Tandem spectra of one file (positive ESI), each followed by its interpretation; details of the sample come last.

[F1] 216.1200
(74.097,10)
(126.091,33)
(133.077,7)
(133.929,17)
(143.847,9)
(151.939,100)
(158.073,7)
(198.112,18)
Low-mass fragments fit 74.097 C4H12N+. No confident formula. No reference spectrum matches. Elutes at 567 s.

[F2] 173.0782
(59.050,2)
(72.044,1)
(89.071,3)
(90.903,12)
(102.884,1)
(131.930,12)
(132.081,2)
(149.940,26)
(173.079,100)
Likely inorganic or metal-containing ion. Estimated probability 0.80. Elutes at 568 s.

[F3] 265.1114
(72.089,6)
(81.045,10) C4H5N2+
(122.071,32) C6H8N3+ (*Cc1cnc(C)nc1N)
(144.048,32) C6H10NOS+
(149.082,100) C7H9N4+
(150.090,11) C7H10N4+•
(175.030,6)
(219.148,6)
(253.742,6)
(265.112,62) C12H17N4OS+ precursor
[M]+ of C12H17N4OS, probably Thiamine, Cc1ncc(C[n+]2csc(CCO)c2C)c(N)n1. Estimated probability 0.79. Elutes at 569 s.
Ranked candidates: Thiamine, Cc1ncc(C[n+]2csc(CCO)c2C)c(N)n1 as [M]+ 0.79; Cc1nc(N)cc(C[n+]2csc(CCO)c2C)n1 as [M]+ 0.07; CC1=C(CCO)SC2Nc3nc(C)ncc3CN12 as [M+H]+ 0.04; none of these 0.10

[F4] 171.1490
(55.055,8) C4H7+
(72.045,66) C3H6NO+
(72.937,9)
(83.086,16) C6H11+
(84.081,2)
(89.071,86) C3H9N2O+
(92.049,7) C6H6N+
(93.057,7)
(116.972,6)
(134.060,13)
(147.969,2)
(152.071,43)
(153.074,16)
(171.149,100) C9H19N2O+ precursor
[M+H]+ of C9H18N2O; best candidate, uncertain: 3-Cyclohexyl-1,1-dimethylurea, CN(C)C(=O)NC1CCCCC1. Estimated probability 0.68. Elutes at 571 s.
Ranked candidates for C9H18N2O [M+H]+: 3-Cyclohexyl-1,1-dimethylurea, CN(C)C(=O)NC1CCCCC1 0.68; none of these 0.32

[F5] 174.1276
(57.071,3) C4H9+
(59.050,3)
(86.060,4)
(92.900,5)
(118.066,5) C8H8N+
(132.081,29) C9H10N+
(133.076,3)
(134.071,3)
(145.089,4) C10H11N+•
(151.939,17)
(158.096,3) C11H12N+
(159.104,4) C11H13N+•
(174.127,100) C12H16N+ precursor
[M+H]+ of C12H15N, probably 2,2,4-Trimethyl-1,2-dihydroquinoline, CC1=CC(C)(C)Nc2ccccc21. Estimated probability 0.78. Elutes at 571 s.
Ranked candidates for C12H15N [M+H]+: 2,2,4-Trimethyl-1,2-dihydroquinoline, CC1=CC(C)(C)Nc2ccccc21 0.78; none of these 0.22

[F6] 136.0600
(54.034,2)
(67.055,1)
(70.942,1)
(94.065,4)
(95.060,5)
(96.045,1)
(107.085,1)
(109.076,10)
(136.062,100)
Low-mass fragments fit 67.055 C5H7+. No confident formula. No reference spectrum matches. Elutes at 572 s.

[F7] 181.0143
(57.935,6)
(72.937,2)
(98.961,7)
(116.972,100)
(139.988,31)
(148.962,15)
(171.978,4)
Likely inorganic or metal-containing ion. Estimated probability 0.80. Elutes at 573 s.

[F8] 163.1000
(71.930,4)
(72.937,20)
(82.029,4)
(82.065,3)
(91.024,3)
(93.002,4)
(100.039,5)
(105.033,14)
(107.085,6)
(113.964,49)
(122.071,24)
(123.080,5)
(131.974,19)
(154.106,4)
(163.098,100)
Low-mass fragments fit 107.085 C8H11+. No confident formula. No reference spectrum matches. Elutes at 574 s.

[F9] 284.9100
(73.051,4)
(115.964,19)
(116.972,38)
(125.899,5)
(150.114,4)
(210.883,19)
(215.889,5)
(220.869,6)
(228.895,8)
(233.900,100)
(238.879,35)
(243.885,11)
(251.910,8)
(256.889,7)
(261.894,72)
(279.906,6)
Likely inorganic or metal-containing ion. Estimated probability 0.80. Elutes at 578 s.

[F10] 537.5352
(277.342,7)
(281.295,13) C18H37N2+
(282.278,100) C18H36NO+
(299.305,11) C18H39N2O+
(325.377,8)
[M+H]+ of C34H68N2O2; a weak lead is N-[2-(hexadecanoylamino)ethyl]hexadecanamide, CCCCCCCCCCCCCCCC(=O)NCCNC(=O)CCCCCCCCCCCCCCC or something close to it. Estimated probability 0.51. Elutes at 578 s.
Ranked candidates for C34H68N2O2 [M+H]+: N-[2-(hexadecanoylamino)ethyl]hexadecanamide, CCCCCCCCCCCCCCCC(=O)NCCNC(=O)CCCCCCCCCCCCCCC 0.35; none of these 0.65

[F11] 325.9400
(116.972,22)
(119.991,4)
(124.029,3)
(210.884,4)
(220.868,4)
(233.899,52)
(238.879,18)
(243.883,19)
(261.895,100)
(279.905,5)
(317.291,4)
Likely inorganic or metal-containing ion. Estimated probability 0.80. Elutes at 580 s.

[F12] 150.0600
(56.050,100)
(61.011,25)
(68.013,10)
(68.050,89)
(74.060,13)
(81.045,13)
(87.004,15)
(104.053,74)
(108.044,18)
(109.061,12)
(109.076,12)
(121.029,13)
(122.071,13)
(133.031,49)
Low-mass fragments fit 74.060 C3H8NO+, 56.050 C3H6N+. No confident formula. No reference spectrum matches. Elutes at 580 s.

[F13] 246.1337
(84.081,11) C5H10N+
(86.957,5)
(110.949,5)
(117.959,7)
(156.102,11) C8H14NO2+
(181.046,6)
(228.123,9) C11H18NO4+
(235.897,7)
(246.134,100) C11H20NO5+ precursor
Tentative composition C11H20NO5+. Estimated probability 0.71. Elutes at 581 s.

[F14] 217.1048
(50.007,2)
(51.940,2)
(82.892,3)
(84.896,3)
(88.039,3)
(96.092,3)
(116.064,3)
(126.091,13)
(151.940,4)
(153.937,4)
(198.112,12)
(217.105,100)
Likely inorganic or metal-containing ion. A better scan would help confirm this. Estimated probability 0.78. Elutes at 582 s.

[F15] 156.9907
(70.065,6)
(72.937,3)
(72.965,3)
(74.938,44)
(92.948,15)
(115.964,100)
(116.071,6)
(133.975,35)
Likely inorganic or metal-containing ion. Estimated probability 0.80. Elutes at 584 s.

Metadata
Source given for the study: C57BL/6N
Mass spectrometer: Q Exactive
Preparation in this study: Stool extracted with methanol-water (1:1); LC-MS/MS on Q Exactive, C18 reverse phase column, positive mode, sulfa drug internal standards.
This injection: method: C18 reverse phase, positive mode, Q Exactive; extract: methanol-water (1:1); time: necropsy; latitude and longitude as deposited: 42.06 N, 87.67 W; material: control food
Title: ONR Primary - Stool
Repository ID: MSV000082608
